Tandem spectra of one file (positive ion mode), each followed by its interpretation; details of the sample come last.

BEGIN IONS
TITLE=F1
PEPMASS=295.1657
84.045 157 C4H6NO+
86.097 132 C5H12N+
110.072 133
119.034 50 C4H7O4+
119.049 147 C8H7O+
120.082 115 C8H10N+
123.043 77 C7H7O2+
124.051 52
129.102 95 C6H13N2O+
130.052 61 C5H8NO3+
136.064 999
137.061 52 C8H9O2+
137.080 86 C5H13O4+
146.057 48
147.045 87 C9H7O2+
165.056 126 C9H9O3+
166.059 57
177.073 49
183.147 54 C10H19N2O+
186.121 60
205.137 67
265.046 56
END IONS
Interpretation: C15H23N2O4+; most likely C15H22N2O4 as [M+H]+. No structure assigned. A better scan would help confirm this. Estimated probability 0.80. RT 122 s.
Possible structures for C15H22N2O4 [M+H]+ (probability): 2-(6-aminohexanoylamino)-3-(4-hydroxyphenyl)propanoic acid, NCCCCCC(=O)NC(Cc1ccc(O)cc1)C(=O)O, p=0.25; H-Leu-Tyr-OH, CC(C)CC(N)C(=O)NC(Cc1ccc(O)cc1)C(=O)O, p=0.10; Ile-Tyr, CCC(C)C(N)C(=O)NC(Cc1ccc(O)cc1)C(=O)O, p=0.08; other, p=0.57

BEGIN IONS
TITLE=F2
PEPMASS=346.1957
84.047 237
86.097 335 C5H12N+
102.056 505 C4H8NO2+
110.072 252 C5H8N3+
112.073 116
116.071 147 C5H10NO2+
118.087 227 C5H12NO2+
129.102 221 C6H13N2O+
130.051 166 C5H8NO3+
130.085 142 C6H12NO2+
141.103 131 C7H13N2O+
147.112 170 C6H15N2O2+
156.103 115 C8H14NO2+
157.097 187 C7H13N2O2+
183.114 999 C9H15N2O2+
184.117 129
199.180 155 C11H23N2O+
201.124 710 C9H17N2O3+
202.128 123
229.118 858 C10H17N2O4+
230.117 132 C14H16NO2+
278.120 140
END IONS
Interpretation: [M+H]+ of C15H27N3O6; a weak lead is Glu-Val-Val, CC(C)C(NC(=O)C(NC(=O)C(N)CCC(=O)O)C(C)C)C(=O)O or something close to it. Estimated probability 0.51. RT 128 s.
Possible structures for C15H27N3O6 [M+H]+ (probability): Glu-Val-Val, CC(C)C(NC(=O)C(NC(=O)C(N)CCC(=O)O)C(C)C)C(=O)O, p=0.37; other, p=0.63

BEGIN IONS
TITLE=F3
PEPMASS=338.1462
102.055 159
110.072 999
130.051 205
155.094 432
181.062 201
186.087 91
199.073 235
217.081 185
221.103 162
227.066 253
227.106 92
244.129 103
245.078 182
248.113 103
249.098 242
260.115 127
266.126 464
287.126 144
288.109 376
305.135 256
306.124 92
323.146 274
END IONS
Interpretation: Small ions: 102.055 C4H8NO2+. Formula: undetermined. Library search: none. RT 129 s.

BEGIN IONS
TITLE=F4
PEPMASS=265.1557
77.038 18
84.050 16
84.082 29
86.097 17
91.053 37
93.071 39
98.060 15
103.055 246 C8H7+
104.056 19
110.072 68
115.089 17
119.075 15
120.082 999 C8H10N+
121.084 137
129.103 57 C6H13N2O+
136.081 22
147.113 29
157.136 37
159.094 18
173.125 19
244.163 40
245.171 20
END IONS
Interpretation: [M+H]+ of C14H20N2O3; a weak lead is Phenylalanylvaline, CC(C)C(NC(=O)C(N)Cc1ccccc1)C(=O)O or something close to it. Class: Carboxylic acids and derivatives. Estimated probability 0.64. RT 136 s.
Possible structures for C14H20N2O3 [M+H]+ (probability): Phenylalanylvaline, CC(C)C(NC(=O)C(N)Cc1ccccc1)C(=O)O, p=0.64; other, p=0.36

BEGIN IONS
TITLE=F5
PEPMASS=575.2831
120.081 424 C8H10N+
126.055 87 C6H8NO2+
187.108 120 C8H15N2O3+
195.113 75 C10H15N2O2+
198.124 115 C9H16N3O2+
216.099 113 C8H14N3O4+
217.082 144
217.134 764 C13H17N2O+
218.137 107
226.119 345 C10H16N3O3+
234.109 121 C8H16N3O5+
244.129 208 C10H18N3O4+
245.129 454 C14H17N2O2+
246.132 90
314.136 128
323.172 92
331.161 637
332.165 110
342.179 74
428.213 999
429.216 191
575.281 316 C27H39N6O8+ precursor
END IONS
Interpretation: Likely NC(=O)CCC(NC(=O)C1CCCN1C(=O)C1CCCN1C(=O)C(N)Cc1ccccc1)C(=O)NC(CO)C(=O)O or a close isomer (C27H38N6O8, [M+H]+). Class: Polypeptides. Estimated probability 0.76. RT 149 s.
Possible structures for C27H38N6O8 [M+H]+ (probability): NC(=O)CCC(NC(=O)C1CCCN1C(=O)C1CCCN1C(=O)C(N)Cc1ccccc1)C(=O)NC(CO)C(=O)O, p=0.76; other, p=0.24

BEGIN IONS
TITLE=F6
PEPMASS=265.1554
84.081 96 C5H10N+
86.098 143 C5H12N+
91.054 73 C7H7+
93.069 31
98.060 36
103.055 126 C8H7+
107.052 34
110.072 76
116.072 117 C5H10NO2+
119.051 37
120.082 999 C8H10N+
121.085 118
129.104 68 C6H13N2O+
130.087 95 C6H12NO2+
131.051 28
136.077 52 C8H10NO+
146.060 39
147.114 90 C6H15N2O2+
157.135 74 C8H17N2O+
166.087 55 C9H12NO2+ (loss of C5H9NO)
244.166 142
245.171 41
END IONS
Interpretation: Likely Phenylalanylvaline, CC(C)C(NC(=O)C(N)Cc1ccccc1)C(=O)O or a close isomer (C14H20N2O3, [M+H]+). Class: Carboxylic acids and derivatives. Estimated probability 0.87. RT 151 s.
Possible structures for C14H20N2O3 [M+H]+ (probability): Phenylalanylvaline, CC(C)C(NC(=O)C(N)Cc1ccccc1)C(=O)O, p=0.87; other, p=0.13

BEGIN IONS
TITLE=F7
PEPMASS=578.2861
120.048 95 C4H10NOS+
120.081 141 C8H10N+
175.108 180 C7H15N2O3+
185.093 253 C8H13N2O3+
203.103 136 C8H15N2O4+
215.139 216 C10H19N2O3+
217.130 161 C8H17N4O3+
226.119 120 C10H16N3O3+
229.155 999 C11H21N2O3+
230.158 148
245.128 108 C14H17N2O2+
259.075 153
267.133 94
268.131 178
312.192 210
331.161 182
332.128 181 C13H22N3O5S+
350.137 217
376.190 317
428.213 192
429.216 96
514.286 141
END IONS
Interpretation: C24H44N5O9S+; most likely C24H43N5O9S as [M+H]+. No structure assigned. Estimated probability 0.85. RT 157 s.

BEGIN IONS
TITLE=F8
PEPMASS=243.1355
84.046 999 C4H6NO+
84.081 130 C5H10N+
85.048 100
86.098 475 C5H12N+
91.055 49 C7H7+
103.056 84 C8H7+
110.071 71
115.056 92 C9H7+
120.080 106 C8H10N+
124.111 71 C8H14N+
129.103 143 C6H13N2O+
132.102 382 C6H14NO2+
137.978 51
138.073 48
139.119 47
146.052 47
148.055 48
152.109 62 C9H14NO+ (loss of C2H5NO3)
154.077 66
160.066 48
181.080 52
197.128 90 C10H17N2O2+ (loss of CH2O2)
END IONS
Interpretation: C11H19N2O4+; most likely C11H18N2O4 as [M+H]+. No structure assigned. Class: Carboxylic acids and derivatives. A better scan would help confirm this. Estimated probability 0.72. RT 171 s.
Possible structures for C11H18N2O4 [M+H]+ (probability): Pyroglutamylleucine, CC(C)CC(NC(=O)C1CCC(=O)N1)C(=O)O, p=0.10; PyroglutamylIsoleucine, CCC(C)C(NC(=O)C1CCC(=O)N1)C(=O)O, p=0.03; other, p=0.87

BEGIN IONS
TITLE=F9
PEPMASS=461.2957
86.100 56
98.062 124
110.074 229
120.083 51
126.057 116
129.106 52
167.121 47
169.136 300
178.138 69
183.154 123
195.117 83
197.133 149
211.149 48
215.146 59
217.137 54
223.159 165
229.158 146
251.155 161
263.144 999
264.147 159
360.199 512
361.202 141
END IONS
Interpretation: Small ions: 126.057 C6H8NO2+, 98.062 C5H8NO+. Formula: undetermined. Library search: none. RT 201 s.

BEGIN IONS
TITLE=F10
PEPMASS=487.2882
120.081 63 C8H10N+
129.101 63 C6H13N2O+
132.081 465 C9H10N+
155.082 69 C7H11N2O2+
169.135 103 C9H17N2O+
183.148 84 C10H19N2O+
188.144 802 C13H18N+
189.146 163
197.127 76
215.138 999 C10H19N2O3+
216.141 198
217.168 108
226.116 120
229.133 467 C14H17N2O+
245.164 648 C15H21N2O+
246.167 124
257.128 125 C15H17N2O2+
273.159 505
274.161 81
374.205 450 C20H28N3O4+
375.209 93
487.285 77
END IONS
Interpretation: C26H39N4O5+; most likely C26H38N4O5 as [M+H]+. No structure assigned. Estimated probability 0.76. RT 255 s.

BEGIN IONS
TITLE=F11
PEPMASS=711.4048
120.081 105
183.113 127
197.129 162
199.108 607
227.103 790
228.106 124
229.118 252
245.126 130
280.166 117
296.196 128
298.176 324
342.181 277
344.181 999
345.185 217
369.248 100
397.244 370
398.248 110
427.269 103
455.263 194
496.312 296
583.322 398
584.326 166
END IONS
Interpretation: Formula: undetermined. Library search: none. RT 263 s.

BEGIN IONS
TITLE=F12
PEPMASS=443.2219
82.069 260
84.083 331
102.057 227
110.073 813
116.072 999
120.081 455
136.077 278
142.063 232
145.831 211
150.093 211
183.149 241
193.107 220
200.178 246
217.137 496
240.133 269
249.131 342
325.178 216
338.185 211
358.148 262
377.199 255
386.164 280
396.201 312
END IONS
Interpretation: Small ions: 116.072 C5H10NO2+, 102.057 C4H8NO2+. Formula: undetermined. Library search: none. RT 284 s.

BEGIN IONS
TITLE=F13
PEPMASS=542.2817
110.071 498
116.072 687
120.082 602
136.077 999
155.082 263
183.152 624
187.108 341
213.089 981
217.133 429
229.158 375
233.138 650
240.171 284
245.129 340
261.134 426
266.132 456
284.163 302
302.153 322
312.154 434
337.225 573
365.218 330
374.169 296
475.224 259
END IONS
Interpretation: Small ions: 116.072 C5H10NO2+. Formula: undetermined. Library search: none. RT 285 s.

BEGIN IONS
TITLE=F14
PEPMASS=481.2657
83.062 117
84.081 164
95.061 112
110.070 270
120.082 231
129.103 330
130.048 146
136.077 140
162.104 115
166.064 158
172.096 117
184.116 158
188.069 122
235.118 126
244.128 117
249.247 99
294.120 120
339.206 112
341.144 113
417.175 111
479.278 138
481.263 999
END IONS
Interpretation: Small ions: 84.081 C5H10N+, 83.062 C4H7N2+. Formula: undetermined. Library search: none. RT 297 s.

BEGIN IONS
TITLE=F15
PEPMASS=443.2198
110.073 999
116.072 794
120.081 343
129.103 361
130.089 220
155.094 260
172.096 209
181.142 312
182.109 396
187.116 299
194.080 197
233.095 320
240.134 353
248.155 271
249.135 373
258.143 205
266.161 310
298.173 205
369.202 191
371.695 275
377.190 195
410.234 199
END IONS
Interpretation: Small ions: 116.072 C5H10NO2+. Formula: undetermined. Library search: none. RT 316 s.

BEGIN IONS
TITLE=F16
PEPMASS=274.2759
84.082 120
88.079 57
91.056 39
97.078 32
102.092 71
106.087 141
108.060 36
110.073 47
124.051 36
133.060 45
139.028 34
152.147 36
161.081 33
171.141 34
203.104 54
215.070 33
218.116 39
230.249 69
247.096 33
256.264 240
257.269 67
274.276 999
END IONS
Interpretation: Best ion formula, uncertain: C16H36NO2+. RT 317 s.

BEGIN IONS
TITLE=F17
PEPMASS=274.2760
81.035 29
84.049 24
84.087 24
88.076 175 C4H10NO+
91.057 25
95.063 27
102.094 64
106.087 157 C4H12NO2+
107.089 39
115.084 22
129.071 27
130.087 30
143.124 23
158.046 23
203.093 30
212.242 49
227.065 23
230.250 65 C14H32NO+ (loss of C2H4O)
256.265 317 C16H34NO+ (loss of H2O)
257.265 52
258.272 25
274.275 999 C16H36NO2+ precursor
END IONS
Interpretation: Best ion formula, uncertain: C16H36NO2+. Estimated probability 0.86. RT 319 s.
Possible structures (probability): Lauryldiethanolamine, CCCCCCCCCCCCN(CCO)CCO as [M+H]+, p=0.26; Palmitic acid, CCCCCCCCCCCCCCCC(=O)O as [M+NH4]+, p=0.20; other, p=0.54

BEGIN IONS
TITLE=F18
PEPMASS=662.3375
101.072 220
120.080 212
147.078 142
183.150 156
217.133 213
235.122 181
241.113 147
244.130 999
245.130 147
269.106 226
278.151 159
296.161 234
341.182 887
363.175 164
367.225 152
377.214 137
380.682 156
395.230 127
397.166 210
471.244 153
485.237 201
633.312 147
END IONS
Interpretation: Small ions: 101.072 C4H9N2O+. Formula: undetermined. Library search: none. RT 321 s.

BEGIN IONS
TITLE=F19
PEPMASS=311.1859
81.074 44
93.071 57 C7H9+
106.936 42
107.051 54
109.045 43
110.072 68
111.044 165 C6H7O2+
112.055 53
121.875 41
125.063 75
135.045 67 C8H7O2+
145.113 42
147.079 43 C10H11O+
153.056 207 C8H9O3+
154.056 58
163.112 53 C11H15O+
181.126 99
191.106 199 C12H15O2+
193.079 45
209.118 999 C12H17O3+
210.121 137
237.116 110
END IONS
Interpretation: C17H27O5+; most likely C17H26O5 as [M+H]+. No structure assigned. Estimated probability 0.85. RT 336 s.

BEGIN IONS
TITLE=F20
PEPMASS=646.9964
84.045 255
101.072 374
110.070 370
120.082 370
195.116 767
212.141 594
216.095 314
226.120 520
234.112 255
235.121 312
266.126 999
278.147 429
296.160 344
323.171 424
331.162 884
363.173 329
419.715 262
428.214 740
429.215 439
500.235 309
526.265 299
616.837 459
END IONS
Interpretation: Small ions: 101.072 C4H9N2O+. Formula: undetermined. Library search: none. RT 348 s.

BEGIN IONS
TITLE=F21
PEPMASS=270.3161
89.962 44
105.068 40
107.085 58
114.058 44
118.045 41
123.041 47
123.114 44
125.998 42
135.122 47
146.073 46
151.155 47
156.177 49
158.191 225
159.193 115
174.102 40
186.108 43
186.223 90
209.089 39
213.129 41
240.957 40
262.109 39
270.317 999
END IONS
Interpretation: Best ion formula, uncertain: C18H40N+. RT 370 s.

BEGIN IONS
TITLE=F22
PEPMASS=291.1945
77.043 50
84.085 52
98.979 42
119.089 45
133.096 51
139.037 48
140.992 43
148.091 49
161.097 79 C11H13O+
200.125 51
203.106 103 C13H15O2+ (loss of C5H12O)
217.121 120 C14H17O2+ (loss of C4H10O)
217.159 74 C15H21O+ (loss of C3H6O2)
218.137 45
219.137 95 C14H19O2+ (loss of C4H8O)
230.227 43
233.154 406 C15H21O2+ (loss of C3H6O)
234.153 80
249.186 999 C16H25O2+ (loss of C2H2O)
250.190 250
250.231 44
251.192 51
END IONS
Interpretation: Composition C18H27O3+; not identified further. A better scan would help confirm this. Estimated probability 0.95. RT 388 s.

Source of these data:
Source given for the study: environmental samples
Mass spectrometer: maXis
Preparation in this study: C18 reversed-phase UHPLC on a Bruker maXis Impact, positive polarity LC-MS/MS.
Setting: cave
Material: bacterial isolate
Title: Cave Bacteria Metabolic Profiling
Accession: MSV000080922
